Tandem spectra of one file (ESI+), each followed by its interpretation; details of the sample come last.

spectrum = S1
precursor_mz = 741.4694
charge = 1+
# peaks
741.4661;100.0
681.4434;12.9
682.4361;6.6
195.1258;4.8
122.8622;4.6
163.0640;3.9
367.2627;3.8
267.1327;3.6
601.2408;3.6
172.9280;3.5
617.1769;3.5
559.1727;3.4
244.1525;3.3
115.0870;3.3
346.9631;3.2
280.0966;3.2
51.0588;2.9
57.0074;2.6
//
Ion formula probably C45H66NaO7+. A better scan would help confirm this. RT = 7.9 min

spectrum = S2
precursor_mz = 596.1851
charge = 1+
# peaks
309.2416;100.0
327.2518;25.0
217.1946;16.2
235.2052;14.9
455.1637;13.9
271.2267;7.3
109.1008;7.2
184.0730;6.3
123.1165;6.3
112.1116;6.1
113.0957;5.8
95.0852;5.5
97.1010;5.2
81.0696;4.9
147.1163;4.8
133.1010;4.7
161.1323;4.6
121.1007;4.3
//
Mass differences fit C2H8NO4P to 455.1637. Low-mass fragments fit 123.1165 C9H15+, 113.0957 C7H13O+, 112.1116 C7H14N+, 109.1008 C8H13+, 97.1010 C7H13+, 95.0852 C7H11+. RT = 7.9 min

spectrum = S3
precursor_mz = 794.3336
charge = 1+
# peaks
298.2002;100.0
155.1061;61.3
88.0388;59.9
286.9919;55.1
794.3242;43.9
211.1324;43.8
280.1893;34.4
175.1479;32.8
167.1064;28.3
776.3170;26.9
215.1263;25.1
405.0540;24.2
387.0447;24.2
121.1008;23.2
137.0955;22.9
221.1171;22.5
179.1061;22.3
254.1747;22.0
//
Low-mass fragments fit 167.1064 C10H15O2+, 155.1061 C9H15O2+, 137.0955 C9H13O+, 121.1008 C9H13+, 88.0388 C3H6NO2+. RT = 8.0 min

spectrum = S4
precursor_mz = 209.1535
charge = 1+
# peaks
209.1522;100.0 (C13H21O2+ precursor)
153.0542;10.1
181.1218;9.6 (C11H17O2+ (C2H4 lost))
191.1061;9.5
163.1113;6.0 (C11H15O+ (C2H6O lost))
149.0957;5.8 (C10H13O+ (C3H8O lost))
111.0436;3.8 (C6H7O2+ (C7H14 lost))
125.0594;3.4 (C7H9O2+ (C6H12 lost))
181.1007;2.9
121.1008;2.4 (C9H13+ (C4H8O2 lost))
153.0904;1.9 (C9H13O2+ (C4H8 lost))
135.1163;1.9 (C10H15+ (C3H6O2 lost))
194.1088;1.8
191.1418;1.6 (C13H19O+ (H2O lost))
135.0802;1.5 (C9H11O+ (C4H10O lost))
145.1008;1.4 (C11H13+ (C2H8O2 lost))
167.0854;1.3
165.0902;1.2 (C10H13O2+ (C3H8 lost))
//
Composition C13H21O2+; not identified further. RT = 8.0 min

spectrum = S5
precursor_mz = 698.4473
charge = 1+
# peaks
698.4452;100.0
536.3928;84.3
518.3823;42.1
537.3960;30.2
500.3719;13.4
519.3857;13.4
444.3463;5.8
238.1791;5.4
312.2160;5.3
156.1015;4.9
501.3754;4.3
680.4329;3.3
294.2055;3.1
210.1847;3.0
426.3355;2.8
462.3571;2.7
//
Mass differences fit C6H10O5 to 536.3928, C6H12O6 to 518.3823. Low-mass fragments fit 156.1015 C8H14NO2+. RT = 8.1 min

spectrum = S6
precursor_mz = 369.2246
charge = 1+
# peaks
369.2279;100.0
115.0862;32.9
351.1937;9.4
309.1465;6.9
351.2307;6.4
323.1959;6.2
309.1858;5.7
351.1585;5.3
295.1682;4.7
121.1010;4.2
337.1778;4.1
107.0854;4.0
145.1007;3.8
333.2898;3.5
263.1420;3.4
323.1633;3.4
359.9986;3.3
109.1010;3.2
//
Low-mass fragments fit 145.1007 C11H13+, 121.1010 C9H13+, 115.0862 C5H11N2O+, 109.1010 C8H13+, 107.0854 C8H11+. RT = 8.2 min

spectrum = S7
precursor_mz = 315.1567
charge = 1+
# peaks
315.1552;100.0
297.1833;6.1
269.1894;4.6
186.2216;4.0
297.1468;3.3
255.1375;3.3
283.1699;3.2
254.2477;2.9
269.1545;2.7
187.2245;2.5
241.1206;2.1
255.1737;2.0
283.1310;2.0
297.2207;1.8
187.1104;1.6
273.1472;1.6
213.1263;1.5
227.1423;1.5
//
Composition C17H24NaO4+; not identified further. This ion alone may not settle the call. RT = 8.2 min

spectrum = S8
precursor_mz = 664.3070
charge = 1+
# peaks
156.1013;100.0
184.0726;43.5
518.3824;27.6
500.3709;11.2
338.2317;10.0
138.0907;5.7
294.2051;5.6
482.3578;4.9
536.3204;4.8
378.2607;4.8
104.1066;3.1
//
Low-mass fragments fit 156.1013 C8H14NO2+, 138.0907 C8H12NO+. RT = 8.2 min

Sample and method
Source given for the study: environmental samples
Mass spectrometer: LTQ Orbitrap Elite
Run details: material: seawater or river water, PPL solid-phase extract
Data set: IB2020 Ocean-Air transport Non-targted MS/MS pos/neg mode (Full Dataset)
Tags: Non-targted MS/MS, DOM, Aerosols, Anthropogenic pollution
